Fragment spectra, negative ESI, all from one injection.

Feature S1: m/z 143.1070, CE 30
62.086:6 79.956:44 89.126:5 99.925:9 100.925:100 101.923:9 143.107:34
Likely inorganic or metal-containing ion. The spectrum may be mixed. Eluted at 621 s.

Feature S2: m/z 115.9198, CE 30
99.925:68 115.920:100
Likely inorganic or metal-containing ion. Eluted at 625 s.

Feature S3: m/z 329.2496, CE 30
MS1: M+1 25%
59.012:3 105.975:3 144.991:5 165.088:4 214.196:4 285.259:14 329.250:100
Tentatively the lipid FA 22:5 (C22H34O2, [M-H]-). Eluted at 626 s.

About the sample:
Sample origin: Homo sapiens
Instrument: Thermo Q Exactive Orbitrap
Preparation in this study: Cells detached with trypsin, extracted in 80% methanol, sonicated 30 min at 4 C, kept at -20 C for 1 h; supernatant analysed by reversed-phase UHPLC (HSS T3) ESI-MS/MS on Q Exactive, positive and negative mode.
Method: negative mode, reversed phase
Material: cultured cells
Strain: 5637 bladder cancer cell line
Time: 24 h
Sample metadata: sample source: 5637 cells
Data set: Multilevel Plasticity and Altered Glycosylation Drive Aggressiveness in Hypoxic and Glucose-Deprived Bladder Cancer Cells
